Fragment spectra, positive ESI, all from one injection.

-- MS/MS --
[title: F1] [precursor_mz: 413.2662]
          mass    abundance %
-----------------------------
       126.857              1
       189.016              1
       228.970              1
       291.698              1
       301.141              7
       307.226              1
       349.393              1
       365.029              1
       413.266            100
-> Tentatively Dioctyl Phthalate, CCCCCCCCOC(=O)c1ccccc1C(=O)OCCCCCCCC or a related isomer (C24H38O4, [M+Na]+). Class: Benzene and substituted derivatives. Estimated probability 0.53. Observed at 9.3 min. CE 23.
Possible structures for C24H38O4 [M+Na]+ (probability): Dioctyl Phthalate, CCCCCCCCOC(=O)c1ccccc1C(=O)OCCCCCCCC 0.53; Diisooctyl phthalate, CC(C)CCCCCOC(=O)c1ccccc1C(=O)OCCCCCC(C)C 0.16; not listed 0.31
Assigned peaks: 189.016: C8H6NaO4+; 301.141: C16H22NaO4+; 307.226: C19H31O3+; 413.266: C24H38NaO4+ (precursor)

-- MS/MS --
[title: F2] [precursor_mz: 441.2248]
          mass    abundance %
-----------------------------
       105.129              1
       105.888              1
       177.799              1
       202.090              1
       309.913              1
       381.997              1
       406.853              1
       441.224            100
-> Tentative composition C24H34NaO6+. This ion alone may not settle the call. Observed at 9.3 min. CE 23.

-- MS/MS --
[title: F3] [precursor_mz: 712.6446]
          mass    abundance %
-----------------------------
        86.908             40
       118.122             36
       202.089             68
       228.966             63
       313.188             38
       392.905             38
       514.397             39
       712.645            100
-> Tentative composition C43H86NO6+. Much of the strong signal is not assigned to this ion. Observed at 9.3 min. CE 23.

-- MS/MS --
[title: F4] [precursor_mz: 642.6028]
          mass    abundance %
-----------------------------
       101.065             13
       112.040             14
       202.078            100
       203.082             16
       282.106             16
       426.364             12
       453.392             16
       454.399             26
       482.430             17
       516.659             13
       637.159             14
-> Tentative composition C39H80NO5+. Observed at 9.4 min. CE 23.

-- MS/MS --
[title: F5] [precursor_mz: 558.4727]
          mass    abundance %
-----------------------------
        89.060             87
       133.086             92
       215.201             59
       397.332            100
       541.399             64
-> Tentative composition C32H64NO6+. Observed at 9.4 min. CE 23.
Assigned peaks: 215.201: C13H27O2+; 397.332: C24H45O4+

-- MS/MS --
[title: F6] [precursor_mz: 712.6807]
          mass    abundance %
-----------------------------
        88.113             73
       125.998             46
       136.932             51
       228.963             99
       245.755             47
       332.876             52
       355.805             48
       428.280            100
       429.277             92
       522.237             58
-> Tentative composition C44H90NO5+. Observed at 9.4 min. CE 23.

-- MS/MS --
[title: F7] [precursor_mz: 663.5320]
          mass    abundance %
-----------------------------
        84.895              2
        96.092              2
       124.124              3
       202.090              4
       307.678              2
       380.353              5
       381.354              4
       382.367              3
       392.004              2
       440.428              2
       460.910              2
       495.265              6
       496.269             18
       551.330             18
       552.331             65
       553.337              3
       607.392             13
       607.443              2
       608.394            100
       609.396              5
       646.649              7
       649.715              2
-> Tentative composition C39H76KO5+. This ion alone may not settle the call. Much of the strong signal is not assigned to this ion. Observed at 9.4 min. CE 23.

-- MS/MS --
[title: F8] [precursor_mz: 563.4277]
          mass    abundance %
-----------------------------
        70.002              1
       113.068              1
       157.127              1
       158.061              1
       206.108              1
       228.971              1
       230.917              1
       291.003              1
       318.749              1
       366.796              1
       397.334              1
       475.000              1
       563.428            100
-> Tentative composition C32H60NaO6+. A better scan would help confirm this. Observed at 9.4 min. CE 23.

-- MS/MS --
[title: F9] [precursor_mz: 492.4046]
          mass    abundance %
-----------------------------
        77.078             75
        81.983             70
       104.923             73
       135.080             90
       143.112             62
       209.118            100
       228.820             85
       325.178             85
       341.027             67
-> Tentative composition C30H54NO4+. Much of the strong signal is not assigned to this ion. Observed at 9.4 min. CE 23.

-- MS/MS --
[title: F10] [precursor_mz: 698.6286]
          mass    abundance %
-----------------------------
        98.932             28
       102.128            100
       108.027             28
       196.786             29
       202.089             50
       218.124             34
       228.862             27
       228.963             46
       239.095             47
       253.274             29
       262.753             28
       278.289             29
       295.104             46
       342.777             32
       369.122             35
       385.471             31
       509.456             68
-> Tentative composition C42H84NO6+. Observed at 9.4 min. CE 23.

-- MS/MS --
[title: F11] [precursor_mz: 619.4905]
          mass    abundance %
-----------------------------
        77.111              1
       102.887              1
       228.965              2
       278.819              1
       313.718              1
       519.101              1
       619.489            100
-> Tentative composition C36H68NaO6+. This ion alone may not settle the call. Observed at 9.4 min. CE 23.

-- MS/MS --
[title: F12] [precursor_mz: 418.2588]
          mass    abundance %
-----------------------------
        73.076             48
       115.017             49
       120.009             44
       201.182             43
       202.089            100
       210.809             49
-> Tentative composition C24H36NO5+. Much of the strong signal is not assigned to this ion. Observed at 9.4 min. CE 23.

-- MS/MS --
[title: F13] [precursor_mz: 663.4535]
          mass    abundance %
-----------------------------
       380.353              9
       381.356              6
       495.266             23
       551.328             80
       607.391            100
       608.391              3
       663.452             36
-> [M+H]+ of C42H63O4P, probably Tris(2,4-di-tert-butylphenyl)phosphate, CC(C)(C)c1ccc(OP(=O)(Oc2ccc(C(C)(C)C)cc2C(C)(C)C)Oc2ccc(C(C)(C)C)cc2C(C)(C)C)c(C(C)(C)C)c1. Estimated probability 0.78. Observed at 9.5 min. CE 23.
Possible structures for C42H63O4P [M+H]+ (probability): Tris(2,4-di-tert-butylphenyl)phosphate, CC(C)(C)c1ccc(OP(=O)(Oc2ccc(C(C)(C)C)cc2C(C)(C)C)Oc2ccc(C(C)(C)C)cc2C(C)(C)C)c(C(C)(C)C)c1 0.78; not listed 0.22
Assigned peaks: 495.266: C30H40O4P+; 551.328: C34H48O4P+; 607.391: C38H56O4P+; 663.452: C42H64O4P+ (precursor)

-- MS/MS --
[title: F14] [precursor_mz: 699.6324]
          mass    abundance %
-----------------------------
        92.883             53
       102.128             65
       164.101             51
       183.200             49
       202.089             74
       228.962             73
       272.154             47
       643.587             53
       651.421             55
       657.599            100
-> Tentative composition C42H84NO6+. What was isolated is the M+1 isotope of that ion. Observed at 9.5 min. CE 23.

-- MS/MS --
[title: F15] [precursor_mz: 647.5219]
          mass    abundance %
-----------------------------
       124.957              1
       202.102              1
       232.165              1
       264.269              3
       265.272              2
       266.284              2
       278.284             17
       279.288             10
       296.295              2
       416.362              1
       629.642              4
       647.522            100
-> The ion is C38H72NaO6+. This ion alone may not settle the call. The spectrum may be mixed. Observed at 9.5 min. CE 23.

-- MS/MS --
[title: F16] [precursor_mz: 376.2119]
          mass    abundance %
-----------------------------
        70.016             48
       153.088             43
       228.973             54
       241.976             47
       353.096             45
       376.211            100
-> Tentative composition C21H30NO5+. A better scan would help confirm this. Much of the strong signal is not assigned to this ion. Observed at 9.5 min. CE 23.

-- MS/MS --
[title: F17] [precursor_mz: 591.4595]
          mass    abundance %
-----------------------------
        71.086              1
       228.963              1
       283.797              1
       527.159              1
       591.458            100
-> Tentative composition C34H64NaO6+. A better scan would help confirm this. Observed at 9.5 min. CE 23.

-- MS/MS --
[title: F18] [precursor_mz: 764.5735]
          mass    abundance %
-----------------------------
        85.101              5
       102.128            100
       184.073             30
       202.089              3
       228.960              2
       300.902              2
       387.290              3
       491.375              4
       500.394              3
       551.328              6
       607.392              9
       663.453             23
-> No formula scored well. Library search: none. Observed at 9.5 min. CE 23.

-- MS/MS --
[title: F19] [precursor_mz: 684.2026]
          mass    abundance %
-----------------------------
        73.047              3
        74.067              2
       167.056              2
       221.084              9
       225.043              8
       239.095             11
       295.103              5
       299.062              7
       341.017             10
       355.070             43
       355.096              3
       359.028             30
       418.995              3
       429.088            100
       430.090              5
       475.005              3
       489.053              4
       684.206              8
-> Reads as siloxane background ion. Estimated probability 0.95. Observed at 9.5 min. CE 23.

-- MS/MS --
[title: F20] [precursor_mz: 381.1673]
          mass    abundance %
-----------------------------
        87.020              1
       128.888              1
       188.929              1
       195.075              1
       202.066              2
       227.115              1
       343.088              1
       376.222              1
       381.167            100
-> Tentative composition C21H26NaO5+. This ion alone may not settle the call. Observed at 9.5 min. CE 23.

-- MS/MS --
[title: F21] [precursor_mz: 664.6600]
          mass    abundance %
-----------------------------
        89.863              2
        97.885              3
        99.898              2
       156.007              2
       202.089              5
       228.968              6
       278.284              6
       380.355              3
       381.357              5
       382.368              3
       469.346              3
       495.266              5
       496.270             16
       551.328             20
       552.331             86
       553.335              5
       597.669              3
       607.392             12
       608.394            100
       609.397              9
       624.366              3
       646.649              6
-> The ion is C43H86NO3+. Much of the strong signal is not assigned to this ion. Observed at 9.5 min. CE 23.

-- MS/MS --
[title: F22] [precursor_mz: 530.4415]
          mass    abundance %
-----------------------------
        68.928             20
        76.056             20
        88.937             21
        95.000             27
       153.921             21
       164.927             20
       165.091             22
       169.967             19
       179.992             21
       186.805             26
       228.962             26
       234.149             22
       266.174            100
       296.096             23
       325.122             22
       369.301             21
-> Tentative composition C30H60NO6+. A better scan would help confirm this. Much of the strong signal is not assigned to this ion. Observed at 9.5 min. CE 23.

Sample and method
Source: Homo sapiens
Mass spectrometer: Thermo Orbitrap Exploris 240
Preparation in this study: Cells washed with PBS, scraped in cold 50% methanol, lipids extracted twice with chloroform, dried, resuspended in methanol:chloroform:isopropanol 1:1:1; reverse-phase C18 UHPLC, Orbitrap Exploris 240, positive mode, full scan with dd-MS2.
Material: cultured fibroblast cells
Treatment: mock infection
Strain: HFF-hTERT fibroblasts
Time: 72 hours post infection
Project: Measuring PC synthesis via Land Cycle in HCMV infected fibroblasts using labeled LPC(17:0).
